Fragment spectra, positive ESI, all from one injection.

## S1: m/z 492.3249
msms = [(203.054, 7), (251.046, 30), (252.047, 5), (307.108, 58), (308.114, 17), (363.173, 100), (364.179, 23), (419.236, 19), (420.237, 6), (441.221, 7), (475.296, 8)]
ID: Tentatively bis(2,4-ditert-butylphenyl) hydrogen phosphate, CC(C)(C)c1ccc(OP(=O)(O)Oc2ccc(C(C)(C)C)cc2C(C)(C)C)c(C(C)(C)C)c1 (C28H43O4P, [M+NH4]+). Class: Organic phosphoric acids and derivatives. Observed at 8.3 min.
Possible structures for C28H43O4P [M+NH4]+ (probability): 64% bis(2,4-ditert-butylphenyl) hydrogen phosphate, CC(C)(C)c1ccc(OP(=O)(O)Oc2ccc(C(C)(C)C)cc2C(C)(C)C)c(C(C)(C)C)c1 | 4% bis(2,6-ditert-butylphenyl) hydrogen phosphate, CC(C)(C)c1cccc(C(C)(C)C)c1OP(=O)(O)Oc1c(C(C)(C)C)cccc1C(C)(C)C | 3% bis(3,5-ditert-butylphenyl) hydrogen phosphate, CC(C)(C)c1cc(OP(=O)(O)Oc2cc(C(C)(C)C)cc(C(C)(C)C)c2)cc(C(C)(C)C)c1 | 29% none of these
Peak formulas, by exact mass: m/z 475.296 C28H44O4P+ (NH3 lost) | m/z 419.236 C24H36O4P+ (C4H11N lost) | m/z 363.173 C20H28O4P+ | m/z 251.046 C12H12O4P+

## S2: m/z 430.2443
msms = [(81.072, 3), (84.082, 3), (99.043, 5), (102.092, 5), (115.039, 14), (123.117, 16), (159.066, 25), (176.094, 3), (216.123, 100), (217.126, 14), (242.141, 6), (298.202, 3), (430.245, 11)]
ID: Likely COC(=O)CCC(=O)OCCN1C(C)(C)CC(OC(=O)CCC(=O)OC)CC1(C)C (C21H35NO8, [M+H]+). Class: Carboxylic acids and derivatives. Observed at 3.9 min.
Possible structures for C21H35NO8 [M+H]+ (probability): 78% COC(=O)CCC(=O)OCCN1C(C)(C)CC(OC(=O)CCC(=O)OC)CC1(C)C | 22% none of these
Peak formulas, by exact mass: m/z 430.245 C21H36NO8+ precursor | m/z 216.123 C10H18NO4+ | m/z 159.066 C7H11O4+ from *CCOC(=O)CCC(=O)OC | m/z 123.117 C9H15+ | m/z 115.039 C5H7O3+ from *C(=O)CCC(=O)OC | m/z 102.092 C5H12NO+ | m/z 99.043 C5H7O2+

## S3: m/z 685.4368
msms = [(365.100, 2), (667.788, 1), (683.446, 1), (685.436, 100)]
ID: Ion formula probably C42H63NaO4P+. This ion alone may not settle the call. Observed at 11.7 min.

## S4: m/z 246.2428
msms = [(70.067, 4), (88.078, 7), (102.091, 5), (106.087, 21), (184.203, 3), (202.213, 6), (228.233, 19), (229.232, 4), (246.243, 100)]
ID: The ion is C14H32NO2+. A better scan would help confirm this. Observed at 5.1 min.

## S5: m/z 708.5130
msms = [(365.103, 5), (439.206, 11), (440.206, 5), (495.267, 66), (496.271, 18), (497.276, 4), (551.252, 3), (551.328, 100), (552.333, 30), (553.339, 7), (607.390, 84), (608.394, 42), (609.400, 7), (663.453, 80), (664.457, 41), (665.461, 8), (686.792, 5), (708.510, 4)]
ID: Candidate ion formulas, none certain: C44H71NO4P+, score 0.08. Observed at 11.8 min.

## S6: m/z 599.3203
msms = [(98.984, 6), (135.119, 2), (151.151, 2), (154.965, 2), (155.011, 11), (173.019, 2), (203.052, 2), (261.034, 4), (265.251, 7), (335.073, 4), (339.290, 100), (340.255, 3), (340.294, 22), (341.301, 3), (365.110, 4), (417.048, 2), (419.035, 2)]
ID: Probably LPI 18:1, C27H51O12P, as [M+H]+. A better scan would help confirm this. Observed at 6.9 min.
Peak formulas, by exact mass: m/z 339.290 C21H39O3+ | m/z 335.073 C9H20O11P+ | m/z 155.011 C3H8O5P+ | m/z 98.984 H4O4P+

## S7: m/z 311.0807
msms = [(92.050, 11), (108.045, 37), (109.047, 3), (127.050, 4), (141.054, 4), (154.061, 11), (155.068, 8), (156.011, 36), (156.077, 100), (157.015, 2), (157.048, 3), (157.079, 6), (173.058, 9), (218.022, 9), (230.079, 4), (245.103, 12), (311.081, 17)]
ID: Likely Sulfadimethoxine, COc1cc(NS(=O)(=O)c2ccc(N)cc2)nc(OC)n1 (C12H14N4O4S, [M+H]+). Observed at 4.4 min.
Possible structures for C12H14N4O4S [M+H]+ (probability): 79% Sulfadimethoxine, COc1cc(NS(=O)(=O)c2ccc(N)cc2)nc(OC)n1 | 9% sulphamoprine, COc1cc(OC)nc(NS(=O)(=O)c2ccc(N)cc2)n1 | 5% Sulfadoxine, COc1ncnc(NS(=O)(=O)c2ccc(N)cc2)c1OC | 7% none of these
Peak formulas, by exact mass: m/z 311.081 C12H15N4O4S+ precursor | m/z 245.103 C12H13N4O2+ (H2O2S lost) | m/z 156.077 C6H10N3O2+ from *Nc1cc(OC)nc(OC)n1 | m/z 156.011 C6H6NO2S+ from *S(=O)(=O)c1ccc(N)cc1 | m/z 154.061 C6H8N3O2+ from *Nc1cc(OC)nc(OC)n1 | m/z 127.050 C5H7N2O2+ | m/z 108.045 C6H6NO+ | m/z 92.050 C6H6N+ from *c1ccc(N)cc1

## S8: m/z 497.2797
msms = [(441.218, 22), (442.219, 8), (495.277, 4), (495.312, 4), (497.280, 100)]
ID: Tentatively bis(2,4-ditert-butylphenyl) hydrogen phosphate, CC(C)(C)c1ccc(OP(=O)(O)Oc2ccc(C(C)(C)C)cc2C(C)(C)C)c(C(C)(C)C)c1 (C28H43O4P, [M+Na]+). Class: Organic phosphoric acids and derivatives. This ion alone may not settle the call. Observed at 8.2 min.
Peak formulas, by exact mass: m/z 441.218 C24H35NaO4P+ (C4H8 lost)

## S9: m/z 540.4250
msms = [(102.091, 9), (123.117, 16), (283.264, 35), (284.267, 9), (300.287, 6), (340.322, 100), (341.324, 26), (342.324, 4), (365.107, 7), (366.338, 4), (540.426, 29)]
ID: Likely formula C31H57NO6 ([M+H]+, ion C31H58NO6+). Class: Fatty Acyls. Observed at 7.9 min.
Possible structures for C31H57NO6 [M+H]+ (probability): 23% CCCCCCCCCCCCCCCC(=O)OCCN1C(C)(C)CC(OC(=O)CCC(=O)O)CC1(C)C (in silico) | 77% none of these
Peak formulas, by exact mass: m/z 540.426 C31H58NO6+ precursor | m/z 340.322 C21H42NO2+ | m/z 283.264 C18H35O2+ | m/z 123.117 C9H15+ | m/z 102.091 C5H12NO+

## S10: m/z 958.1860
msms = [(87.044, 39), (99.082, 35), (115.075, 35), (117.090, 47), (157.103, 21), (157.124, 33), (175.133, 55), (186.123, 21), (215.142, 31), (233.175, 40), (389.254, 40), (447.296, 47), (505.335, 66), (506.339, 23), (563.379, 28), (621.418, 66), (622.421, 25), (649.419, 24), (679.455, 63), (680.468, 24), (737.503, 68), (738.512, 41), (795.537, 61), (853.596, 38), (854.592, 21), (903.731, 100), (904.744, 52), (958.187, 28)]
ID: Low-mass fragments fit 115.075 C6H11O2+, 87.044 C4H7O2+. Observed at 11.3 min.

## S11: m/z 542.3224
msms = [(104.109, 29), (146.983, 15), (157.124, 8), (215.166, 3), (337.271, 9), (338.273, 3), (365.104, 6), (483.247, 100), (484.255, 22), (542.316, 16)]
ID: The ion is C26H50NNaO7P+. Observed at 6.8 min.

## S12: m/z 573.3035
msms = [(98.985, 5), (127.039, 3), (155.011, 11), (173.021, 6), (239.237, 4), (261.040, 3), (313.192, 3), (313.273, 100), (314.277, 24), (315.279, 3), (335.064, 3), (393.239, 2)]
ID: Probably LPI 16:0, C25H49O12P, as [M+H]+. Observed at 6.8 min.
Peak formulas, by exact mass: m/z 313.273 C19H37O3+ | m/z 173.021 C3H10O6P+ | m/z 155.011 C3H8O5P+ | m/z 98.985 H4O4P+

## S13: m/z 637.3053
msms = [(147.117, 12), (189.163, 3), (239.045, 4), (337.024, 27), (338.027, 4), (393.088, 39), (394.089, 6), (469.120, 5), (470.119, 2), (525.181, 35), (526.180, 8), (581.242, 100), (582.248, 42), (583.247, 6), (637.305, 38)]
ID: Ion formula probably C33H51O8P2+. Observed at 8.8 min.
Possible structures for C33H50O8P2 [M+H]+ (probability): 47% CC(C)(C)c1ccc(OP2(=O)OCC3(CO2)COP(=O)(Oc2ccc(C(C)(C)C)cc2C(C)(C)C)OC3)c(C(C)(C)C)c1 | 53% none of these
Peak formulas, by exact mass: m/z 637.305 C33H51O8P2+ precursor | m/z 581.242 C29H43O8P2+ (C4H8 lost) | m/z 525.181 C25H35O8P2+ | m/z 469.120 C21H27O8P2+ | m/z 393.088 C15H23O8P2+ | m/z 337.024 C11H15O8P2+ | m/z 239.045 C4H17O7P2+ | m/z 147.117 C11H15+

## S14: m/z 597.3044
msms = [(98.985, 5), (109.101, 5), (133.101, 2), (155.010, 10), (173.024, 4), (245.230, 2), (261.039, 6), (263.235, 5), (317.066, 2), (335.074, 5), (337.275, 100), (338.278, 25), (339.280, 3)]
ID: A weak lead: LPI 18:2, C27H49O12P, [M+H]+. Observed at 6.6 min.
Peak formulas, by exact mass: m/z 337.275 C21H37O3+ | m/z 335.074 C9H20O11P+ | m/z 155.010 C3H8O5P+ | m/z 109.101 C8H13+ | m/z 98.985 H4O4P+

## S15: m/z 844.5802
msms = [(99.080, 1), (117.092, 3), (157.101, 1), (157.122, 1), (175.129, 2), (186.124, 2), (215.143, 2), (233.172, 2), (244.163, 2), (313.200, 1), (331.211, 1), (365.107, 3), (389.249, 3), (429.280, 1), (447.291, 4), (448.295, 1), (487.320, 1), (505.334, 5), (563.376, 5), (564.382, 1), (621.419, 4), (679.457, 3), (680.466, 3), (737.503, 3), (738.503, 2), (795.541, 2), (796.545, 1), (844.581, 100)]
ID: Low-mass fragments fit 157.101 C12H13+, 117.092 C6H13O2+, 99.080 C6H11O+. Observed at 10.5 min.

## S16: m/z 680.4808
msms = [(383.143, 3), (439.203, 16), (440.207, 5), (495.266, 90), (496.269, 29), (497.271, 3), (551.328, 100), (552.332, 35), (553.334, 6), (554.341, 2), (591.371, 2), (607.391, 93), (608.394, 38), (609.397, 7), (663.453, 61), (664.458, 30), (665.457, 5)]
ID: Likely Tris(2,4-di-tert-butylphenyl)phosphate, CC(C)(C)c1ccc(OP(=O)(Oc2ccc(C(C)(C)C)cc2C(C)(C)C)Oc2ccc(C(C)(C)C)cc2C(C)(C)C)c(C(C)(C)C)c1 (C42H63O4P, [M+NH4]+). Class: Organic phosphoric acids and derivatives. Observed at 11.8 min.
Possible structures for C42H63O4P [M+NH4]+ (probability): 80% Tris(2,4-di-tert-butylphenyl)phosphate, CC(C)(C)c1ccc(OP(=O)(Oc2ccc(C(C)(C)C)cc2C(C)(C)C)Oc2ccc(C(C)(C)C)cc2C(C)(C)C)c(C(C)(C)C)c1 | 20% none of these
Peak formulas, by exact mass: m/z 663.453 C42H64O4P+ (NH3 lost) | m/z 607.391 C38H56O4P+ (C4H11N lost) | m/z 551.328 C34H48O4P+ | m/z 495.266 C30H40O4P+ | m/z 439.203 C26H32O4P+

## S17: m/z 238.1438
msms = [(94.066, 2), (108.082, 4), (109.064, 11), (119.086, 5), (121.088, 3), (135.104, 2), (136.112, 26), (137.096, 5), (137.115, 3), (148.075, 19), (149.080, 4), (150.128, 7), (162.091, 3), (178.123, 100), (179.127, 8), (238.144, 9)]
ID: Likely formula C13H19NO3 ([M+H]+, ion C13H20NO3+). Observed at 5.4 min.
Peak formulas, by exact mass: m/z 238.144 C13H20NO3+ precursor | m/z 178.123 C11H16NO+ (C2H4O2 lost) | m/z 150.128 C10H16N+ (C3H4O3 lost) | m/z 148.075 C9H10NO+ (C4H10O2 lost) | m/z 137.096 C9H13O+ | m/z 136.112 C9H14N+ | m/z 119.086 C9H11+ | m/z 109.064 C7H9O+

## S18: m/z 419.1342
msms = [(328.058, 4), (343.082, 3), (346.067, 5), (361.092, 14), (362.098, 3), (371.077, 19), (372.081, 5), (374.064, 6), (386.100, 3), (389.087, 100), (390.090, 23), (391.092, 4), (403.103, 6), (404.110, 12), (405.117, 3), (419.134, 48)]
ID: [M+H]+ of C21H22O9; a weak lead is 7-Hydroxy-3,3',4',5,6,8-hexamethoxyflavone, COc1ccc(-c2oc3c(OC)c(O)c(OC)c(OC)c3c(=O)c2OC)cc1OC or something close to it. Class: Flavonoids. Observed at 6.5 min.
Possible structures for C21H22O9 [M+H]+ (probability): 30% COc1ccc(-c2oc3c(OC)c(OC)c(OC)c(O)c3c(=O)c2OC)cc1OC | 7% Natsudaidain, COc1ccc(-c2oc3c(OC)c(OC)c(OC)c(OC)c3c(=O)c2O)cc1OC | 5% 7-Hydroxy-3,3',4',5,6,8-hexamethoxyflavone, COc1ccc(-c2oc3c(OC)c(O)c(OC)c(OC)c3c(=O)c2OC)cc1OC | 3% Gardenin A, COc1cc(-c2cc(=O)c3c(O)c(OC)c(OC)c(OC)c3o2)cc(OC)c1OC | 55% none of these
Peak formulas, by exact mass: m/z 419.134 C21H23O9+ precursor | m/z 404.110 C20H20O9+• | m/z 403.103 C20H19O9+ (CH4 lost) | m/z 389.087 C19H17O9+ (C2H6 lost) | m/z 371.077 C19H15O8+ (C2H8O lost) | m/z 361.092 C18H17O8+ (C3H6O lost)

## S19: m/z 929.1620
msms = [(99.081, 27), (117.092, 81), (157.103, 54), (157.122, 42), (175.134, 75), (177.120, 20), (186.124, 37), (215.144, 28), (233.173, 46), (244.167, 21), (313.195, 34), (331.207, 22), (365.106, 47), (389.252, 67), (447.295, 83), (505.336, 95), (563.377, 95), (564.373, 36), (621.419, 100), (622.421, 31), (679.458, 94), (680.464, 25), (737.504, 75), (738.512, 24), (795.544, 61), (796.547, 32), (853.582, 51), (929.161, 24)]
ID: Low-mass fragments fit 157.122 C9H17O2+, 117.092 C6H13O2+, 99.081 C6H11O+. Observed at 11.1 min.

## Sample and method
Source given for the study: food metagenome
Instrument: maXis
Study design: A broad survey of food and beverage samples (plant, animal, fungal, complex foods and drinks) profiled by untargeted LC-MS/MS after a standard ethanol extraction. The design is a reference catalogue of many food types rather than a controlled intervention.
Extract: ethanol-water (19:1)
Method: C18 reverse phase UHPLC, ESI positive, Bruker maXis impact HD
Setting: solid material, frozen
Material: Hard_candy
Food category: food_source_plant
Study: GFOP - Food - Beverage - Data set 1
Accession: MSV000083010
